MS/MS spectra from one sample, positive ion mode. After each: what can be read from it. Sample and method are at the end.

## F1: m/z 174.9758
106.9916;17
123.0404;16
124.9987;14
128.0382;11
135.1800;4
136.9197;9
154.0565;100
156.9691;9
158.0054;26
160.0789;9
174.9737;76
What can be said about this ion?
Reads as inorganic or metal-containing ion. This scan alone may not settle the call. RT = 1.8 min

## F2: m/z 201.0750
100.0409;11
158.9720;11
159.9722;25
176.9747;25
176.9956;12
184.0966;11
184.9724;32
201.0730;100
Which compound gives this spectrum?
Reads as inorganic or metal-containing ion. This scan alone may not settle the call. RT = 1.1 min

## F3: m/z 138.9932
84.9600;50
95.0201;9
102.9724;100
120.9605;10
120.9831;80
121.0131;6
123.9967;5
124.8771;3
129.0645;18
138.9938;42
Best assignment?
Likely calcium adduct ion: CaCH7O5+. RT = 1.6 min

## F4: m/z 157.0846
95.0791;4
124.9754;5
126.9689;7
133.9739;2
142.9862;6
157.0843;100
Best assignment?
Best ion formula, uncertain: C6H14NaO3+. This scan alone may not settle the call. RT = 1.4 min

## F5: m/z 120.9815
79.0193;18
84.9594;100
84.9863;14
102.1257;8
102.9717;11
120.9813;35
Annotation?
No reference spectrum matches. Formula: undetermined. Losses from the precursor: H2O to 102.9717, 2 H2O to 84.9594. RT = 1.7 min

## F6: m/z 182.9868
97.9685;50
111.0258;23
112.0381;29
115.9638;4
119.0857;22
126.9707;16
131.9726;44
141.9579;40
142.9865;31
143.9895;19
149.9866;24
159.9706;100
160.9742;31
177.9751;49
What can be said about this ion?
Reads as inorganic or metal-containing ion. RT = 1.5 min

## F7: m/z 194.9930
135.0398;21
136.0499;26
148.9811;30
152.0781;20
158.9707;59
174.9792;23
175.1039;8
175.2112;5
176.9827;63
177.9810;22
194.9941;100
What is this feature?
Reads as inorganic or metal-containing ion. This scan alone may not settle the call. RT = 1.6 min

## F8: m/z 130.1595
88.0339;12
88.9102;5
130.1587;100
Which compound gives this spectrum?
Best ion formula, uncertain: C8H20N+. This scan alone may not settle the call. RT = 1.6 min

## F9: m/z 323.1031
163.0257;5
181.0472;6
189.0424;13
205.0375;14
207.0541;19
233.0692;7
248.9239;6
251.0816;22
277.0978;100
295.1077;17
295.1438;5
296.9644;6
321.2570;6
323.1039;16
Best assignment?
Best ion formula, uncertain: C18H15N2O4+. This scan alone may not settle the call. RT = 1.5 min.
Assigned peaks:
  207.0541: C13H7N2O+
  233.0692: C15H9N2O+ (loss of C3H6O3)
  251.0816: C15H11N2O2+ (loss of C3H4O2)
  277.0978: C17H13N2O2+ (loss of CH2O2)
  295.1077: C17H15N2O3+ (loss of CO)
  323.1039: C18H15N2O4+ precursor

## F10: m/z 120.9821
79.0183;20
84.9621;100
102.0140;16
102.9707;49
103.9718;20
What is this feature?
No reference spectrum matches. Formula: undetermined. Losses from the precursor: H2O to 102.9707, 2 H2O to 84.9621. RT = 1.1 min

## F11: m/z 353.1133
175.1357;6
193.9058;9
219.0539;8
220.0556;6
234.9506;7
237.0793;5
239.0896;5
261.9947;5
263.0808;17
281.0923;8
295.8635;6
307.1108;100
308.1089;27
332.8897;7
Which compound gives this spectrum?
Best ion formula, uncertain: C19H17N2O5+. This scan alone may not settle the call. RT = 1.4 min.
Assigned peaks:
  263.0808: C16H11N2O2+ (loss of C3H6O3)
  281.0923: C16H13N2O3+ (loss of C3H4O2)
  307.1108: C18H15N2O3+ (loss of CH2O2)

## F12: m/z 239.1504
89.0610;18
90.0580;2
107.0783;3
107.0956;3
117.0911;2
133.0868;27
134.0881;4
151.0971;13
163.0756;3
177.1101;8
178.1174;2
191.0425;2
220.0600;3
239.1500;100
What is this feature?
[M+H]+ of C10H22O6, probably pentaethylene glycol, OCCOCCOCCOCCOCCO. Class: Organooxygen compounds. This scan alone may not settle the call. RT = 1.4 min.
Chance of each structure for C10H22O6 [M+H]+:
  pentaethylene glycol, OCCOCCOCCOCCOCCO 83%
  not listed 17%
Assigned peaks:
  89.0610: C4H9O2+ (*CCOCCO)
  117.0911: C6H13O2+
  133.0868: C6H13O3+ (*CCOCCOCCO)
  151.0971: C6H15O4+ (*OCCOCCOCCO)
  239.1500: C10H23O6+ precursor

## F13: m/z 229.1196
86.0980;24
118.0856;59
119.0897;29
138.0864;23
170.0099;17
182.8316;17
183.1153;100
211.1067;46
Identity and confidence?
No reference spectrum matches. Formula: undetermined. Losses from the precursor: CH2O2 to 183.1153. By mass alone: 118.0856 C5H12NO2+, 86.0980 C5H12N+. Possible markers: 86.0980 (leucine or isoleucine immonium). RT = 1.5 min

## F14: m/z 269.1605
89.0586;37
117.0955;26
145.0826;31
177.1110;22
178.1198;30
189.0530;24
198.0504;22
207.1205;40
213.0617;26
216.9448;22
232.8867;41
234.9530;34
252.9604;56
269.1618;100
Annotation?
Best ion formula, uncertain: C11H25O7+. This scan alone may not settle the call. Some main peaks are unassigned, so the spectrum may be mixed. RT = 1.2 min

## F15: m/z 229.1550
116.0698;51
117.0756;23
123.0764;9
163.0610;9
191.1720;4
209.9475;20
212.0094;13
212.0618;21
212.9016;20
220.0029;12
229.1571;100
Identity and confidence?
Composition C11H21N2O3+; not identified further. This scan alone may not settle the call. RT = 1.7 min

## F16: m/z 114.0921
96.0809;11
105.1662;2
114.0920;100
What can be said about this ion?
Best ion formula, uncertain: C6H12NO+. This scan alone may not settle the call. RT = 1.4 min.
Assigned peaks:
  96.0809: C6H10N+ (loss of H2O)
  114.0920: C6H12NO+ precursor

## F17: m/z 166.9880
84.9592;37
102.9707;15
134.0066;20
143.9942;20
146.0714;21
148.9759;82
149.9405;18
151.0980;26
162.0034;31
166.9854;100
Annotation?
Reads as inorganic or metal-containing ion. RT = 1.7 min

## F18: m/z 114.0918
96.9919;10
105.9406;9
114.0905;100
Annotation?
Composition C6H12NO+; not identified further. This scan alone may not settle the call. RT = 1.3 min

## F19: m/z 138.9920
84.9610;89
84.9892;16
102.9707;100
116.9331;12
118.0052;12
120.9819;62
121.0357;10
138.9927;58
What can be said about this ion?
Likely calcium adduct ion: CaCH7O5+. RT = 1.1 min

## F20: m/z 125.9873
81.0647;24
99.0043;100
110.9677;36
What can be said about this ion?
Reads as inorganic or metal-containing ion. This scan alone may not settle the call. RT = 1.5 min

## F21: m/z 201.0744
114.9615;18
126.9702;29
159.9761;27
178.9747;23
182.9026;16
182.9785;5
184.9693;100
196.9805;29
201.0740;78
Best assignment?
Reads as inorganic or metal-containing ion. This scan alone may not settle the call. RT = 1.7 min

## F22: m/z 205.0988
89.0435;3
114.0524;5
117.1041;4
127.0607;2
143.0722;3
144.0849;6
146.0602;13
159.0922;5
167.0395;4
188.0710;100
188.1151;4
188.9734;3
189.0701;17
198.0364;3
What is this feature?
[M+H]+ of C11H12N2O2, probably Tryptophan, NC(Cc1c[nH]c2ccccc12)C(=O)O. This scan alone may not settle the call. RT = 1.1 min.
Chance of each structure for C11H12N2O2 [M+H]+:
  Tryptophan, NC(Cc1c[nH]c2ccccc12)C(=O)O 71%
  not listed 29%
Assigned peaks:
  146.0602: C9H8NO+ (loss of C2H5NO)
  159.0922: C10H11N2+ tryptophan immonium
  188.0710: C11H10NO2+ (loss of NH3)

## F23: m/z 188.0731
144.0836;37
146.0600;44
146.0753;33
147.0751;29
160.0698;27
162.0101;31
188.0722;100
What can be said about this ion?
Composition C11H10NO2+; not identified further. This scan alone may not settle the call. RT = 1.3 min

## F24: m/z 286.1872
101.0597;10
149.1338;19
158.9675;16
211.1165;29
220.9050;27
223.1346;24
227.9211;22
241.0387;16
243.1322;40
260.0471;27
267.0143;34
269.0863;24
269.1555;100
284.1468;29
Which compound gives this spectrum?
Best ion formula, uncertain: C11H28NO7+. This scan alone may not settle the call. Some main peaks are unassigned, so the spectrum may be mixed. RT = 1.1 min

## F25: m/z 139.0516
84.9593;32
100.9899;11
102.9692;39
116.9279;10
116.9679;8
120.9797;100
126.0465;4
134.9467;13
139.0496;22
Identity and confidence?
Reads as inorganic or metal-containing ion. RT = 1.5 min

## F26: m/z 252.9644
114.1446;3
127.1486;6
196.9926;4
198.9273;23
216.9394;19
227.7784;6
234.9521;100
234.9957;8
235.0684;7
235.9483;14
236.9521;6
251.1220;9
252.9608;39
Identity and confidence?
Reads as inorganic or metal-containing ion. RT = 1.1 min

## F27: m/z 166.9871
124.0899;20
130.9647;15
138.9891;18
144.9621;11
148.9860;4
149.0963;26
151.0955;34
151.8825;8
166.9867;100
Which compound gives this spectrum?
Reads as inorganic or metal-containing ion. This scan alone may not settle the call. RT = 1.2 min

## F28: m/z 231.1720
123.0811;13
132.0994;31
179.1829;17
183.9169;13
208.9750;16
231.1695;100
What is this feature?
Best ion formula, uncertain: C11H23N2O3+. This scan alone may not settle the call. RT = 1.7 min

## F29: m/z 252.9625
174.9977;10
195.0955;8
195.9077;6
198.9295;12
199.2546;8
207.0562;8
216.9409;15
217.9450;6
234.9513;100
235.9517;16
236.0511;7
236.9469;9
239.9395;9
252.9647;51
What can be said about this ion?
Reads as inorganic or metal-containing ion. RT = 1.6 min

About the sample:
Species: Homo sapiens
Instrument: maXis
Clinical group: healthy
Method: C18 reverse phase, ESI positive, maXis
Extract: ethanol-water 1:1
Material: facial skin swab
Title: Shiseido skin samples
Tags: skin, beauty products
Accession: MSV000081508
